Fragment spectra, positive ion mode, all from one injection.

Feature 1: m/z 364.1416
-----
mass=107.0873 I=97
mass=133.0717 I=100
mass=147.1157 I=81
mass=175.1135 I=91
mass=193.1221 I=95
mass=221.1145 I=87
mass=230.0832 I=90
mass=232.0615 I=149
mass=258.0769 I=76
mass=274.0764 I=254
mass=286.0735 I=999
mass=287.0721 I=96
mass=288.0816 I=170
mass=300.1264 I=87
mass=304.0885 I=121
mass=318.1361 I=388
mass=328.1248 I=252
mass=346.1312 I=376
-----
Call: Ranked ion formulas (unconfirmed): C18H23ClN3O3+ (93% of fragment height). Mass differences fit H2O to 346.1312, 2 H2O to 328.1248, CH2O2 to 318.1361. Small ions: 107.0873 C8H11+. Retention time: 3.1 min.

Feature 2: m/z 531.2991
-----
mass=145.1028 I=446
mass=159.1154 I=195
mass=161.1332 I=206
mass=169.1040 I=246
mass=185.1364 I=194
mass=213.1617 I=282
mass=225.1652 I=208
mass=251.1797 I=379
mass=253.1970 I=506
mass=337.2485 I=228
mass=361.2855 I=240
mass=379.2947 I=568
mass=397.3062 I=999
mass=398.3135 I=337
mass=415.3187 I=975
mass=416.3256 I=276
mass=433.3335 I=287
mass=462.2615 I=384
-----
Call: Tentative composition C27H47O8S+. Retention time: 4.5 min.
Peaks:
  m/z 145.1028 C11H13+
  m/z 159.1154 C12H15+
  m/z 161.1332 C12H17+
  m/z 169.1040 C10H17S+
  m/z 185.1364 C11H21S+
  m/z 251.1797 C19H23+
  m/z 433.3335 C27H45O4+ (H2O4S lost)

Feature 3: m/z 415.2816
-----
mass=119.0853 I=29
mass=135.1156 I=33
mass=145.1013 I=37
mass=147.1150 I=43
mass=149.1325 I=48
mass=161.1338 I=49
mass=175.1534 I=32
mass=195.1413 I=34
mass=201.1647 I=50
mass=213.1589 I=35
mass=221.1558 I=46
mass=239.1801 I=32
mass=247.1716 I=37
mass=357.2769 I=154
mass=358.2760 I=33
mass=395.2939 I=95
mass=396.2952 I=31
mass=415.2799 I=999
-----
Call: [M+Na]+ of C24H40O4; a weak lead is ChenoDeoxyCholic acid, CC(CCC(=O)O)C1CCC2C3C(O)CC4CC(O)CCC4(C)C3CCC12C or something close to it. Likely class: Steroids and steroid derivatives. Retention time: 5.6 min.
Peaks:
  m/z 145.1013 C11H13+
  m/z 149.1325 C11H17+
  m/z 161.1338 C12H17+
  m/z 201.1647 C15H21+
  m/z 221.1558 C14H21O2+
  m/z 247.1716 C16H23O2+
  m/z 415.2799 C24H40NaO4+ precursor

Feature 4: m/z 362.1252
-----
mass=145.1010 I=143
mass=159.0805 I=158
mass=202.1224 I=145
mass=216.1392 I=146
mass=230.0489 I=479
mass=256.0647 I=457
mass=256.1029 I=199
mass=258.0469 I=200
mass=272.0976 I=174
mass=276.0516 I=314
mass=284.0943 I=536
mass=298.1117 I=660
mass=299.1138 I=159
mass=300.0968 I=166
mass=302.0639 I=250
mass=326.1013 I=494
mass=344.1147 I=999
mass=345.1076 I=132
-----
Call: Mass differences fit H2O to 344.1147, CH2O2 + H2O to 298.1117. Retention time: 2.7 min.

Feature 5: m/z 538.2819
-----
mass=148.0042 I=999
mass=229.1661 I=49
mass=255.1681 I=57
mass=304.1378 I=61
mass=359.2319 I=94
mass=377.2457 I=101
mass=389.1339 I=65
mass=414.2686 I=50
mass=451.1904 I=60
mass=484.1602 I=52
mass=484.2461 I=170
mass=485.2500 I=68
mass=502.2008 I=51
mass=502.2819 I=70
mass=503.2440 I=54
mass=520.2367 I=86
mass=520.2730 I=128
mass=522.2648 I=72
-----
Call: [M+Na]+ of C26H45NO7S; probably Taurocholic acid, CC(CCC(=O)NCCS(=O)(=O)O)C1CCC2C3C(O)CC4CC(O)CCC4(C)C3CC(O)C12C or a near isomer. Retention time: 3.9 min.
Peaks:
  m/z 520.2730 C26H43NNaO6S+ (H2O lost)
Chance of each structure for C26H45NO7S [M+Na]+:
  Taurocholic acid, CC(CCC(=O)NCCS(=O)(=O)O)C1CCC2C3C(O)CC4CC(O)CCC4(C)C3CC(O)C12C 0.20
  CC(CCC(=O)NCCS(=O)(=O)O)C1CCC2C3(O)CCC4CC(O)CCC4(C)C3CC(O)C12C 0.09
  CC(CCC(=O)NCCS(=O)(=O)O)C1CCC2C3CC(O)C4CC(O)CCC4(C)C3CC(O)C12C 0.06
  CC(CCC(=O)NCCS(=O)(=O)O)C1CCC2C3C(O)CC4CC(O)CCC4(C)C3C(O)CC12C 0.06
  none of these 0.59

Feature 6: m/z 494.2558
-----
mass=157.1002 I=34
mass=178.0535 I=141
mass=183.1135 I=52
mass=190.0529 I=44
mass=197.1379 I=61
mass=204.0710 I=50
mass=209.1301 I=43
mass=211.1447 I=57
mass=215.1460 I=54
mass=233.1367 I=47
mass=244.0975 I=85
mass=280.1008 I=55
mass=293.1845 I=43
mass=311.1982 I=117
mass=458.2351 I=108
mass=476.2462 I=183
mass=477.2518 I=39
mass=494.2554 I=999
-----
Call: Ion formula C26H40NO6S+; adduct and structure open. This scan alone may not settle the call. Retention time: 3.9 min.
Peaks:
  m/z 157.1002 C12H13+
  m/z 178.0535 C6H12NO3S+
  m/z 190.0529 C7H12NO3S+
  m/z 197.1379 C12H21S+
  m/z 204.0710 C8H14NO3S+
  m/z 244.0975 C14H14NO3+
  m/z 280.1008 C14H18NO3S+
  m/z 311.1982 C21H27O2+
  m/z 458.2351 C26H36NO4S+ (2 H2O lost)
  m/z 476.2462 C26H38NO5S+ (H2O lost)
  m/z 494.2554 C26H40NO6S+ precursor

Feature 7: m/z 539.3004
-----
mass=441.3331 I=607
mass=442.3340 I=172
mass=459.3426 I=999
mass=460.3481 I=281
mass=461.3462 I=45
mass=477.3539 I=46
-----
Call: C27H48NaO7S+; most likely C27H48O7S as [M+Na]+. No structure assigned. Retention time: 5.4 min.
Peaks:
  m/z 441.3331 C27H46NaO3+ (H2O4S lost)
  m/z 459.3426 C27H48NaO4+ (SO3 lost)

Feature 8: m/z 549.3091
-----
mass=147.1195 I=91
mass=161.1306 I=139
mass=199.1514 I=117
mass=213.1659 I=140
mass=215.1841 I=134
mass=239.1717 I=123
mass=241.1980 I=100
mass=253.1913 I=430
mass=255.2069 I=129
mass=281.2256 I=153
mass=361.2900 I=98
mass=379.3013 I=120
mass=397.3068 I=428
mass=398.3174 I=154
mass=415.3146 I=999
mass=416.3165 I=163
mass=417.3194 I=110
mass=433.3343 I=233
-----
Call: C27H49O9S+; most likely C27H48O9S as [M+H]+. No structure assigned. Some main peaks are unassigned, so the spectrum may be mixed. Retention time: 4.5 min.

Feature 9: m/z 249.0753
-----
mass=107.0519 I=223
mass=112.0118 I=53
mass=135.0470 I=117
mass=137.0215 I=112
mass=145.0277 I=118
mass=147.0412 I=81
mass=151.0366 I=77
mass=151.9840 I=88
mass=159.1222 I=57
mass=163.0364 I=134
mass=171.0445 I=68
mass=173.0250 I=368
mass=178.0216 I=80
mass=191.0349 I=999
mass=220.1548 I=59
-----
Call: Tentative composition C13H13O5+. Retention time: 3.7 min.
Peaks:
  m/z 145.0277 C9H5O2+
  m/z 171.0445 C11H7O2+ (C2H6O3 lost)
  m/z 191.0349 C10H7O4+ (C3H6O lost)
Chance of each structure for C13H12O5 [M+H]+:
  Chaetochromone D, CC(=O)CCc1coc2cc(O)c(O)cc2c1=O 0.18
  CC1(C)OC(=O)C(=Cc2ccc(O)cc2)C(=O)O1 0.03
  none of these 0.79

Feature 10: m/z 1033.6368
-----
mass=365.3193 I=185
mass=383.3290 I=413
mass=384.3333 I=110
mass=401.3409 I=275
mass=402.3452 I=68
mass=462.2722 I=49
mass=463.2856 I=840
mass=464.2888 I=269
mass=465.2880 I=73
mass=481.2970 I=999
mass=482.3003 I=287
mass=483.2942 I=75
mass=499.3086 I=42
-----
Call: Tentative composition C54H97O14S2+. Likely class: Steroids and steroid derivatives. Retention time: 5.4 min.
Peaks:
  m/z 365.3193 C27H41+
  m/z 383.3290 C27H43O+
  m/z 401.3409 C27H45O2+

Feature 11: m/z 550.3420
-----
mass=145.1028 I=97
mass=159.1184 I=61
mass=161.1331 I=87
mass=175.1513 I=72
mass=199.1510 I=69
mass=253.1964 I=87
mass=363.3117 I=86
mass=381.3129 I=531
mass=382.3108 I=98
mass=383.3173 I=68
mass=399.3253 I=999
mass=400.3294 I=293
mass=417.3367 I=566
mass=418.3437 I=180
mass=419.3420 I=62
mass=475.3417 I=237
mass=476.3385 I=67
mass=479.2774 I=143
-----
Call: Ion formula C27H52NO8S+; adduct and structure open. Retention time: 4.8 min.

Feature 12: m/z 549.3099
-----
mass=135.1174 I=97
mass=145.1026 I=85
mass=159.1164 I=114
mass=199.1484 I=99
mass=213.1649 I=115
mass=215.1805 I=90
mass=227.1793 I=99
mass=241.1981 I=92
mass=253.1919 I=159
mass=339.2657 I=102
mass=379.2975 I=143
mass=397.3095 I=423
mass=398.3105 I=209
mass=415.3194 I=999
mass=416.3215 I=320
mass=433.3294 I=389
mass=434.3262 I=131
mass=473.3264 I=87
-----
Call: Ion formula C27H49O9S+; adduct and structure open. This scan alone may not settle the call. Some main peaks are unassigned, so the spectrum may be mixed. Retention time: 4.5 min.

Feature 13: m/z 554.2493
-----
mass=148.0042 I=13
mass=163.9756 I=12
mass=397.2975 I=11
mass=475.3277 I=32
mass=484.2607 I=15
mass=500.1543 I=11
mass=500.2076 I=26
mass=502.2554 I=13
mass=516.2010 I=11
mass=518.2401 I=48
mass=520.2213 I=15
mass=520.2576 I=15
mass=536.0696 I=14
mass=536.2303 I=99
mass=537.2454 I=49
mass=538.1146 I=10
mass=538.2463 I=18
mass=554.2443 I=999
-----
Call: Tentative composition C29H36N3O8+. This scan alone may not settle the call. Retention time: 4.3 min.

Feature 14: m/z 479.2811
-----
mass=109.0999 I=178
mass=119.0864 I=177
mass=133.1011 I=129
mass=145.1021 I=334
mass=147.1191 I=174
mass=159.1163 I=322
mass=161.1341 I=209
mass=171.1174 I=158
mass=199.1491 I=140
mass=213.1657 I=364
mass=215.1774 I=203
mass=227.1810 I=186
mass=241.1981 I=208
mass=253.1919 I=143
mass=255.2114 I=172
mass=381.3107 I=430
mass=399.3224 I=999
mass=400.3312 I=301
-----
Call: C27H43O5S+; most likely C27H46O7S as [M+H-2H2O]+. No structure assigned. Retention time: 4.8 min.
Peaks:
  m/z 109.0999 C8H13+
  m/z 119.0864 C9H11+
  m/z 133.1011 C10H13+
  m/z 145.1021 C11H13+
  m/z 159.1163 C12H15+
  m/z 161.1341 C12H17+
  m/z 171.1174 C13H15+
  m/z 199.1491 C15H19+
  m/z 255.2114 C19H27+
  m/z 399.3224 C27H43O2+ (SO3 lost)

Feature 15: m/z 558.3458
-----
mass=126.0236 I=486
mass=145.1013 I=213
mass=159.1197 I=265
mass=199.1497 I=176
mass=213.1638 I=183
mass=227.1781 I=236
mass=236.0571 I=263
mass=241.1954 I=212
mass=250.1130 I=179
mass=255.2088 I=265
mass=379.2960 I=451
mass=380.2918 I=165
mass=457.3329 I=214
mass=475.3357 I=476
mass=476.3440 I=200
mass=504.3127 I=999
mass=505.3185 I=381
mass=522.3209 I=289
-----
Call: [M+H]+ of C29H51NO7S; a weak lead is CC(CCCC(C)C1CCC2C3C(O)CC4CC(O)CCC4(C)C3CC(O)C12C)C(=O)NCCS(=O)(=O)O or something close to it. Retention time: 4.9 min.
Peaks:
  m/z 126.0236 C2H8NO3S+
  m/z 145.1013 C11H13+
  m/z 159.1197 C9H19S+
  m/z 213.1638 C16H21+
  m/z 227.1781 C17H23+
  m/z 241.1954 C18H25+
  m/z 250.1130 C10H20NO4S+
  m/z 255.2088 C19H27+
  m/z 476.3440 C25H50NO5S+ (C4H2O2 lost)
  m/z 504.3127 C29H46NO4S+ (3 H2O lost)
  m/z 522.3209 C29H48NO5S+ (2 H2O lost)
Chance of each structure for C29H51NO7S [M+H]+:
  CC(CCCC(C)C1CCC2C3C(O)CC4CC(O)CCC4(C)C3CC(O)C12C)C(=O)NCCS(=O)(=O)O 0.39
  none of these 0.61

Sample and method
Source given for the study: animalia
Instrument: maXis
Preparation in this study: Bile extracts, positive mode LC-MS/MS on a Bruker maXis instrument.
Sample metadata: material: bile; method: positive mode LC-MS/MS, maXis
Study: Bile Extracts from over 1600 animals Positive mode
Tags: Bile Acids, Animals, Bile Salts
